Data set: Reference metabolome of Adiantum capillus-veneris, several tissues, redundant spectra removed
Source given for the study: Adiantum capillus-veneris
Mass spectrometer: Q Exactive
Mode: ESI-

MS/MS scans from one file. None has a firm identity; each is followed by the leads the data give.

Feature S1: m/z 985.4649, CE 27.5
{"peak_list": [[71.0138, 17, "C3H3O2-"], [73.0295, 8, "C3H5O2-"], [83.0139, 4, "C4H3O2-"], [85.0295, 10, "C4H5O2-"], [101.0244, 12, "C4H5O3-"], [113.0246, 8, "C5H5O3-"], [693.3857, 3], [855.4707, 3], [897.4850, 100, "C46H73O17- (C2O4 lost)"], [898.4888, 16]]}
Assignment: Likely formula C48H74O21 ([M-H]-, ion C48H73O21-).

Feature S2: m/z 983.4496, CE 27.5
{"peak_list": [[71.0138, 17, "C3H3O2-"], [73.0294, 15, "C3H5O2-"], [83.0138, 6, "C4H3O2-"], [85.0294, 6, "C4H5O2-"], [101.0245, 24, "C4H5O3-"], [113.0245, 11, "C5H5O3-"], [131.0349, 4, "C5H7O4-"], [143.0350, 4], [149.0453, 4, "C5H9O5-"], [161.0453, 10, "C6H9O5-"], [203.0564, 6, "C8H11O6-"], [221.0662, 14], [263.0777, 9, "C10H15O8-"], [305.0878, 18, "C12H17O9-"], [425.3411, 4], [469.3321, 21, "C30H45O4-"], [487.3429, 100, "C30H47O5-"], [488.3443, 8], [529.3547, 11], [733.4164, 12, "C40H61O12-"], [853.4608, 4], [895.4683, 5]]}
Assignment: Tentative composition C48H71O21-.

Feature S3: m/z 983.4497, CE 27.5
{"peak_list": [[71.0138, 18, "C3H3O2-"], [73.0294, 16, "C3H5O2-"], [83.0138, 6, "C4H3O2-"], [85.0295, 5, "C4H5O2-"], [89.0244, 3], [101.0244, 28, "C4H5O3-"], [113.0245, 9, "C5H5O3-"], [131.0351, 5, "C5H7O4-"], [143.0349, 4], [149.0456, 4, "C5H9O5-"], [161.0455, 13, "C6H9O5-"], [203.0560, 7, "C8H11O6-"], [221.0665, 18, "C8H13O7-"], [263.0771, 14, "C10H15O8-"], [305.0877, 21, "C12H17O9-"], [487.3424, 100], [488.3462, 9], [511.3427, 8, "C32H47O5-"], [529.3524, 4]]}
Assignment: Tentative composition C48H71O21-.

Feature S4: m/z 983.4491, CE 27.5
{"peak_list": [[71.0138, 16, "C3H3O2-"], [73.0294, 18, "C3H5O2-"], [83.0138, 5, "C4H3O2-"], [85.0295, 5, "C4H5O2-"], [89.0244, 3], [101.0244, 24, "C4H5O3-"], [113.0244, 9, "C5H5O3-"], [131.0350, 5, "C5H7O4-"], [143.0349, 4], [149.0455, 6, "C5H9O5-"], [161.0455, 14, "C6H9O5-"], [203.0560, 8, "C8H11O6-"], [221.0665, 21, "C8H13O7-"], [263.0769, 16], [305.0876, 21, "C12H17O9-"], [469.3316, 8], [487.3426, 100, "C30H47O5-"], [488.3462, 8], [529.3531, 20], [733.4165, 21, "C40H61O12-"], [734.4198, 3]]}
Assignment: Tentative composition C48H71O21-.

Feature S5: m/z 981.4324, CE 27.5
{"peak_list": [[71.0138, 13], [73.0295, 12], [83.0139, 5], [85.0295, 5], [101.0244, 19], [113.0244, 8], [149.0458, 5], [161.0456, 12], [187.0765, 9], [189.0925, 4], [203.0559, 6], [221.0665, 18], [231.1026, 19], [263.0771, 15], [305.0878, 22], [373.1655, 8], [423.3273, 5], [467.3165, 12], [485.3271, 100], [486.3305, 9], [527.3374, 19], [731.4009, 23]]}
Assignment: Fragments with one fitting formula: 161.0456 C6H9O5-, 113.0244 C5H5O3-, 101.0244 C4H5O3-, 83.0139 C4H3O2-, 73.0295 C3H5O2-, 71.0138 C3H3O2-.

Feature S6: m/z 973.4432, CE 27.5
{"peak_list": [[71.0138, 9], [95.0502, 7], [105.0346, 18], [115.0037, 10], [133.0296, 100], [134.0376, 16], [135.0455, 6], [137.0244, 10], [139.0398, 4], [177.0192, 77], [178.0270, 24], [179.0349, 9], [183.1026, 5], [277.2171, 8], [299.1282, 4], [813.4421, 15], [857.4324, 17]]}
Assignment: Fragments with one fitting formula: 137.0244 C7H5O3-, 115.0037 C4H3O4-, 105.0346 C7H5O-, 95.0502 C6H7O-, 71.0138 C3H3O2-.

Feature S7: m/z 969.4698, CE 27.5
{"peak_list": [[71.0138, 13, "C3H3O2-"], [73.0295, 6, "C3H5O2-"], [83.0138, 3], [85.0295, 8, "C4H5O2-"], [101.0244, 9, "C4H5O3-"], [113.0245, 5, "C5H5O3-"], [677.4279, 4], [839.4801, 5, "C44H71O15- (C4H2O5 lost)"], [881.4898, 100, "C46H73O16- (C2O4 lost)"], [882.4926, 15]]}
Assignment: Likely formula C48H74O20 ([M-H]-, ion C48H73O20-).

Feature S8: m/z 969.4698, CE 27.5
{"peak_list": [[71.0138, 9, "C3H3O2-"], [73.0294, 6, "C3H5O2-"], [83.0138, 4], [85.0295, 6, "C4H5O2-"], [101.0245, 8, "C4H5O3-"], [113.0246, 5, "C5H5O3-"], [677.4272, 4, "C38H61O10-"], [839.4801, 6, "C44H71O15- (C4H2O5 lost)"], [881.4901, 100, "C46H73O16- (C2O4 lost)"], [882.4937, 14]]}
Assignment: Likely formula C48H74O20 ([M-H]-, ion C48H73O20-).

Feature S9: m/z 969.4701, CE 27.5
{"peak_list": [[71.0138, 24, "C3H3O2-"], [73.0294, 24, "C3H5O2-"], [83.0139, 10, "C4H3O2-"], [85.0296, 8, "C4H5O2-"], [89.0245, 4, "C3H5O3-"], [101.0244, 35, "C4H5O3-"], [113.0245, 10, "C5H5O3-"], [125.0246, 4], [131.0350, 6, "C5H7O4-"], [143.0351, 4], [149.0455, 6, "C5H9O5-"], [161.0455, 13, "C6H9O5-"], [203.0558, 7, "C8H11O6-"], [221.0666, 18, "C8H13O7-"], [263.0771, 14, "C10H15O8-"], [305.0877, 17, "C12H17O9-"], [473.3639, 100, "C30H49O4-"], [474.3677, 8], [487.3788, 4], [839.4803, 12, "C44H71O15- (C4H2O5 lost)"], [881.4891, 16]]}
Assignment: Tentative composition C48H73O20-.

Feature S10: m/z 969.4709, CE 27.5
{"peak_list": [[71.0138, 21, "C3H3O2-"], [73.0295, 12, "C3H5O2-"], [83.0139, 8, "C4H3O2-"], [85.0295, 8, "C4H5O2-"], [101.0244, 24, "C4H5O3-"], [113.0245, 11, "C5H5O3-"], [125.0244, 4, "C6H5O3-"], [135.0455, 4, "C8H7O2-"], [161.0457, 4], [203.0560, 5, "C8H11O6-"], [473.3657, 13, "C30H49O4-"], [617.4053, 27], [635.4167, 16, "C36H59O9-"], [677.4267, 100, "C38H61O10-"], [678.4307, 12], [719.4370, 16], [821.4624, 5], [839.4755, 10], [881.4839, 8]]}
Assignment: Likely formula C48H74O20 ([M-H]-, ion C48H73O20-).

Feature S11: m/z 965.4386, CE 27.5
{"peak_list": [[71.0138, 17, "C3H3O2-"], [73.0295, 16, "C3H5O2-"], [83.0140, 5, "C4H3O2-"], [85.0294, 5, "C4H5O2-"], [89.0244, 3], [101.0245, 21, "C4H5O3-"], [113.0244, 9, "C5H5O3-"], [116.9284, 3], [125.0246, 4], [131.0348, 4], [149.0452, 4], [161.0454, 11, "C6H9O5-"], [177.0191, 3], [203.0559, 6, "C8H11O6-"], [209.0455, 5, "C10H9O5-"], [221.0666, 16, "C8H13O7-"], [263.0773, 14, "C10H15O8-"], [305.0875, 19], [469.3321, 100, "C30H45O4-"], [470.3357, 10], [511.3426, 17, "C32H47O5-"], [715.4066, 18, "C40H59O11-"]]}
Assignment: Tentative composition C48H69O20-.

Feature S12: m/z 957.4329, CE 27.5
{"peak_list": [[71.0138, 17, "C3H3O2-"], [73.0295, 16, "C3H5O2-"], [83.0139, 5, "C4H3O2-"], [85.0295, 4, "C4H5O2-"], [89.0244, 4], [101.0244, 22, "C4H5O3-"], [113.0245, 9, "C5H5O3-"], [131.0349, 5, "C5H7O4-"], [143.0350, 3], [149.0454, 5, "C5H9O5-"], [161.0455, 13, "C6H9O5-"], [203.0560, 7, "C8H11O6-"], [221.0666, 19, "C8H13O7-"], [263.0770, 15, "C10H15O8-"], [305.0878, 22, "C12H17O9-"], [443.3170, 6, "C28H43O4-"], [461.3266, 100], [462.3305, 9], [503.3376, 19, "C30H47O6-"], [707.4006, 20]]}
Assignment: Tentative composition C46H69O21-.

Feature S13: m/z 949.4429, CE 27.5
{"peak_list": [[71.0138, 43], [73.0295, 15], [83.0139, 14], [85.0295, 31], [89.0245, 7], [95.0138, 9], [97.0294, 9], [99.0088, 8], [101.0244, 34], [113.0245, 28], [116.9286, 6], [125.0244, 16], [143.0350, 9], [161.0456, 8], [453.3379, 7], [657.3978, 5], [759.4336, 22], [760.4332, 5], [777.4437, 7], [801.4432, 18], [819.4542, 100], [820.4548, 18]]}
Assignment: Fragments with one fitting formula: 125.0244 C6H5O3-, 113.0245 C5H5O3-, 101.0244 C4H5O3-, 99.0088 C4H3O3-, 97.0294 C5H5O2-, 95.0138 C5H3O2-, 89.0245 C3H5O3-, 85.0295 C4H5O2-, 83.0139 C4H3O2-, 73.0295 C3H5O2-, 71.0138 C3H3O2-.

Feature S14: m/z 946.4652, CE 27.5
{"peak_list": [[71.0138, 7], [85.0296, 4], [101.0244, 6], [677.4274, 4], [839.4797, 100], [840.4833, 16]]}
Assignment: Fragments with one fitting formula: 101.0244 C4H5O3-, 71.0138 C3H3O2-.

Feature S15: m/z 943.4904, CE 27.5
{"peak_list": [[71.0138, 31, "C3H3O2-"], [80.9650, 7], [85.0295, 7, "C4H5O2-"], [87.0088, 8, "C3H3O3-"], [89.0245, 19, "C3H5O3-"], [97.0295, 10, "C5H5O2-"], [101.0244, 17, "C4H5O3-"], [109.0660, 27, "C7H9O-"], [113.0245, 12, "C5H5O3-"], [119.0351, 7, "C4H7O4-"], [125.0244, 8, "C6H5O3-"], [163.1130, 21, "C11H15O-"], [207.1026, 100, "C12H15O3-"], [225.1131, 40, "C12H17O4-"], [235.0818, 7], [277.2172, 79, "C18H29O2-"], [379.1232, 8], [397.1349, 62], [415.1425, 16], [605.2440, 8], [883.4697, 72, "C45H71O17- (C2H4O2 lost)"], [884.4709, 11]]}
Assignment: Tentative composition C47H75O19-.
